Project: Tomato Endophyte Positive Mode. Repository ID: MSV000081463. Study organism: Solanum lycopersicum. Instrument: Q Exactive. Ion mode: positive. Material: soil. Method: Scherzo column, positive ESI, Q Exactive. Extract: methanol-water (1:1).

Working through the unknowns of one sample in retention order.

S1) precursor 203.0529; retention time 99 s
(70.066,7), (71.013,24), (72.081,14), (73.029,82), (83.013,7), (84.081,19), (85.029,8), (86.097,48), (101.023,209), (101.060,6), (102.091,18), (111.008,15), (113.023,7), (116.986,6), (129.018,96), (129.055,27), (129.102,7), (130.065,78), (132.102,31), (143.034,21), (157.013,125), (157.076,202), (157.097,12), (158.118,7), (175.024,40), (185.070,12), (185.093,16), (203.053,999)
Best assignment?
Low-mass fragments fit 157.076 C10H9N2+, 157.013 C6H5O5+, 130.065 C9H8N+, 73.029 C3H5O2+. Commonly read as 130.065 (indole methylene), though other structures fit.

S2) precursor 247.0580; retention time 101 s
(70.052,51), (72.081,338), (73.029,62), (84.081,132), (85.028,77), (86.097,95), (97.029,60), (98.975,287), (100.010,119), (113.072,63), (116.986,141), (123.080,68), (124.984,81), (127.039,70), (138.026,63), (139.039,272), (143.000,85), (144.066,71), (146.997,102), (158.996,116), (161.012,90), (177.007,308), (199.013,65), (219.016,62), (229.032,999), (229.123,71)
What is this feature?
Low-mass fragments fit 144.066 C6H10NO3+, 123.080 C8H11O+, 113.072 C5H9N2O+, 97.029 C5H5O2+, 86.097 C5H12N+, 85.028 C4H5O2+, 84.081 C5H10N+, 73.029 C3H5O2+, 72.081 C4H10N+.

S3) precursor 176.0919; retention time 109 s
(84.045,999) (C4H6NO+ (loss of C3H8O3)), (85.029,60) (C4H5O2+ (loss of C3H9NO2)), (102.055,22), (130.050,306) (C5H8NO3+ (loss of C2H6O)), (130.086,335) (C6H12NO2+ (loss of CH2O2)), (131.034,52) (C5H7O4+ (loss of C2H7N)), (159.065,26), (176.092,46) (precursor)
What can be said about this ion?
[M+H]+ of C7H13NO4, probably Poly(gamma-ethyl L-glutamate), CCOC(=O)CCC(N)C(=O)O. Likely class: Carboxylic acids and derivatives.
Candidates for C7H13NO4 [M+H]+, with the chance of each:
  Poly(gamma-ethyl L-glutamate), CCOC(=O)CCC(N)C(=O)O 77%
  something else 23%

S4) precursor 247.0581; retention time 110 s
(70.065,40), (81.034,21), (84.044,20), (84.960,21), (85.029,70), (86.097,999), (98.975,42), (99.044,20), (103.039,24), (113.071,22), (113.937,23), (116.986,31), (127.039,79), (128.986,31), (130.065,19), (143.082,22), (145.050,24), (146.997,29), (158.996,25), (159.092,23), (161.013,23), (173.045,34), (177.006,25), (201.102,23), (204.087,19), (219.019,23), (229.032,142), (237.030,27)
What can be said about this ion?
Low-mass fragments fit 127.039 C6H7O3+, 86.097 C5H12N+, 85.029 C4H5O2+. Commonly read as 86.097 (leucine or isoleucine immonium), though other structures fit.

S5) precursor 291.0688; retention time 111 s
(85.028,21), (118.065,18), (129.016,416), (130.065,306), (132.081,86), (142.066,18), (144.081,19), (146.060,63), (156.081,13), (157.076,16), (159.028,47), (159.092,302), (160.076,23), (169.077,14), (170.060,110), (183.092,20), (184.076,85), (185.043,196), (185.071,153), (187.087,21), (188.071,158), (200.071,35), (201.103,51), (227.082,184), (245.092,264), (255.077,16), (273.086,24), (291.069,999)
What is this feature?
The ion is C9H16NaO9+. A better scan would help confirm this.

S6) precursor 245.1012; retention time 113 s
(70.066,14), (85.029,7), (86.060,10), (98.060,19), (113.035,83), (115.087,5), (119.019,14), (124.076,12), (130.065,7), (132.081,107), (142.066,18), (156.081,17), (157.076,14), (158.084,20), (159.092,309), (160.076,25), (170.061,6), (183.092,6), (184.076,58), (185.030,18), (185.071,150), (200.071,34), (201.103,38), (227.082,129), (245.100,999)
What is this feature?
Low-mass fragments fit 113.035 C4H5N2O2+, 98.060 C5H8NO+.

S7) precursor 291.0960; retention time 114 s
(85.029,47) (C4H5O2+), (118.065,38), (129.016,999), (130.065,642) (C9H8N+ (loss of C5H7NO5)), (132.081,161) (C9H10N+ (loss of C5H5NO5)), (142.065,39), (144.081,29), (146.060,127) (C9H8NO+ (loss of C5H7NO4)), (157.077,26), (158.084,33), (159.028,87) (C6H7O5+ (loss of C8H8N2)), (159.092,664) (C10H11N2+ (loss of C4H4O5)), (160.076,42) (C10H10NO+ (loss of C4H5NO4)), (170.060,253) (C11H8NO+ (loss of C3H7NO4)), (183.091,49) (C12H11N2+ (loss of C2H4O5)), (184.076,145) (C12H10NO+ (loss of C2H5NO4)), (185.043,507), (185.071,301) (C11H9N2O+ (loss of C3H6O4)), (187.087,29), (188.071,341) (C11H10NO2+ (loss of C3H5NO3)), (200.071,83) (C12H10NO2+ (loss of C2H5NO3)), (201.103,129) (C12H13N2O+ (loss of C2H2O4)), (227.082,405) (C13H11N2O2+ (loss of CH2O2 + H2O)), (245.067,34), (245.092,628) (C13H13N2O3+ (loss of CH2O2)), (255.077,35), (273.086,67) (C14H13N2O4+ (loss of H2O))
What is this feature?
The ion is C14H15N2O5+. Likely class: Carboxylic acids and derivatives.

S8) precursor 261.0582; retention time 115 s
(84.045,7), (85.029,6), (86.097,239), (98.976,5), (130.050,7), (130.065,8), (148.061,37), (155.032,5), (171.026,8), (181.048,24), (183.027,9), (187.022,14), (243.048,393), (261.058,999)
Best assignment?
Neutral losses: H2O to 243.048.

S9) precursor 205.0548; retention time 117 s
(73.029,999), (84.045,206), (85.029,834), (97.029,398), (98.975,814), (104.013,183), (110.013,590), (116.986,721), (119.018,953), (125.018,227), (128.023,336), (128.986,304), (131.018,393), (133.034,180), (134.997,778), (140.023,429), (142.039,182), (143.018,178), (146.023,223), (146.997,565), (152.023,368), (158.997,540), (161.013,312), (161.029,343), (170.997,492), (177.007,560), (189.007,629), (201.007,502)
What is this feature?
Low-mass fragments fit 97.029 C5H5O2+, 85.029 C4H5O2+, 73.029 C3H5O2+.

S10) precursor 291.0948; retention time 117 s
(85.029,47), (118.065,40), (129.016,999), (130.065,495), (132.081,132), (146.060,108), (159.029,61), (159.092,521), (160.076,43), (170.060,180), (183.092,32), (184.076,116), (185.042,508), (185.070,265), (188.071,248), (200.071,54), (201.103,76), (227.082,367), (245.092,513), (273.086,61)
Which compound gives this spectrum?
Low-mass fragments fit 159.092 C10H11N2+, 132.081 C9H10N+, 130.065 C9H8N+. Commonly read as 159.092 (tryptophan immonium), 130.065 (indole methylene), though other structures fit.

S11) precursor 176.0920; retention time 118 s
(84.045,999) (C4H6NO+ (loss of C3H8O3)), (85.029,53) (C4H5O2+ (loss of C3H9NO2)), (102.055,21), (130.050,298) (C5H8NO3+ (loss of C2H6O)), (130.086,340) (C6H12NO2+ (loss of CH2O2)), (131.034,49) (C5H7O4+ (loss of C2H7N)), (159.066,23), (176.092,48) (precursor)
What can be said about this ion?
[M+H]+ of C7H13NO4, probably Poly(gamma-ethyl L-glutamate), CCOC(=O)CCC(N)C(=O)O. Likely class: Carboxylic acids and derivatives.
Candidates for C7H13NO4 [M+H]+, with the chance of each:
  Poly(gamma-ethyl L-glutamate), CCOC(=O)CCC(N)C(=O)O 77%
  something else 23%

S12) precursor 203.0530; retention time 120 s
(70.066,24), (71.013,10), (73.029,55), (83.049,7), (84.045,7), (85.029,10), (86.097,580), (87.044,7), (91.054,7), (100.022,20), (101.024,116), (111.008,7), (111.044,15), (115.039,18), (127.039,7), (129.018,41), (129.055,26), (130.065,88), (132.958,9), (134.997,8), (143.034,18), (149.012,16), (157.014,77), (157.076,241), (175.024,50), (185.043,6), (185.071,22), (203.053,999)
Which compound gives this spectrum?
Low-mass fragments fit 157.076 C10H9N2+, 157.014 C6H5O5+, 130.065 C9H8N+, 73.029 C3H5O2+. Commonly read as 130.065 (indole methylene), though other structures fit.

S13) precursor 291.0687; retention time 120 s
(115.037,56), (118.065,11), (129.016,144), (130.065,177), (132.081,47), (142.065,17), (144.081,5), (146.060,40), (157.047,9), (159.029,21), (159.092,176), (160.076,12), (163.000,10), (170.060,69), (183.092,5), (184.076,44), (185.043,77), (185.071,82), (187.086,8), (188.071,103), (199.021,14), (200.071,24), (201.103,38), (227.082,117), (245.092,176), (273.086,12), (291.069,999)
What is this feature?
The ion is C9H16NaO9+. A better scan would help confirm this.

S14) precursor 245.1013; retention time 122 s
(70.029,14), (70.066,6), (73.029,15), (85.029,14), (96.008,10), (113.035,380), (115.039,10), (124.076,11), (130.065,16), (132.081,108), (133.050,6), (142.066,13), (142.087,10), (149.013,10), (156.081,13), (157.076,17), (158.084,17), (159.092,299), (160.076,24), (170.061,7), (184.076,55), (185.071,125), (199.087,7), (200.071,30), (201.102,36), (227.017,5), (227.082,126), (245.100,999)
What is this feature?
Low-mass fragments fit 113.035 C4H5N2O2+.

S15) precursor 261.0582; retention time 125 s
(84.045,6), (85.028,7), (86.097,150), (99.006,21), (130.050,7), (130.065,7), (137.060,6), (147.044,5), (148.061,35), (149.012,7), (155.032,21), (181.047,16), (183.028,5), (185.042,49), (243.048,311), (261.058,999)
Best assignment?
Neutral losses: H2O to 243.048.

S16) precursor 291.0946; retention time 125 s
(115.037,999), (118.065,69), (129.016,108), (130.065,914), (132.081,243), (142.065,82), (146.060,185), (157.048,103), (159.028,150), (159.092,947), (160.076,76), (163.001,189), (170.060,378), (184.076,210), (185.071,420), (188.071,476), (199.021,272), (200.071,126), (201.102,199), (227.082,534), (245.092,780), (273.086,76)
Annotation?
Low-mass fragments fit 159.092 C10H11N2+, 132.081 C9H10N+, 130.065 C9H8N+, 118.065 C8H8N+. Commonly read as 159.092 (tryptophan immonium), 130.065 (indole methylene), though other structures fit.

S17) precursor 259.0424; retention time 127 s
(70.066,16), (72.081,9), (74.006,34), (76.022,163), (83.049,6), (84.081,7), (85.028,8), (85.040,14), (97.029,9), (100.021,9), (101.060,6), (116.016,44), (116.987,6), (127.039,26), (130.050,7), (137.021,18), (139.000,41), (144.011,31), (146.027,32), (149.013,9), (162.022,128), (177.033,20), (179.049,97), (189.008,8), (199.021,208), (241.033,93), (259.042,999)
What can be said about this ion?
The ion is C8H12NaO8+. A better scan would help confirm this.

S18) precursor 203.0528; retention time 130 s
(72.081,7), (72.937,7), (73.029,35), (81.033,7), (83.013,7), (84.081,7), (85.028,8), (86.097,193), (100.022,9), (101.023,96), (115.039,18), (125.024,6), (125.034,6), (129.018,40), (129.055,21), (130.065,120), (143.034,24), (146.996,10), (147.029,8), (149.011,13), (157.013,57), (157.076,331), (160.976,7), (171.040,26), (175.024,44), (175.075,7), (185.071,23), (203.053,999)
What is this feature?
Low-mass fragments fit 171.040 C6H7N2O4+, 157.076 C10H9N2+, 157.013 C6H5O5+, 130.065 C9H8N+, 129.018 C5H5O4+, 73.029 C3H5O2+. Commonly read as 130.065 (indole methylene), though other structures fit.

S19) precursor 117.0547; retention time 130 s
(71.013,57) (C3H3O2+ (loss of C2H6O)), (71.050,999) (C4H7O+ (loss of CH2O2)), (71.930,27), (72.937,56), (73.029,439) (C3H5O2+ (loss of C2H4O)), (74.024,27), (75.045,16), (76.933,34), (81.034,169) (C5H5O+ (loss of 2 H2O)), (84.015,31), (85.029,13), (87.044,44) (C4H7O2+ (loss of CH2O)), (89.023,33), (90.948,66), (91.054,16), (93.037,14), (93.946,16), (94.036,29), (94.944,40), (97.008,35), (98.975,69), (98.984,35), (99.044,832) (C5H7O2+ (loss of H2O)), (108.958,34), (111.957,26), (112.954,28), (115.054,73), (117.055,517) (precursor)
Annotation?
Ion C5H9O3+, likely [M+H]+ of C5H8O3; structure open.
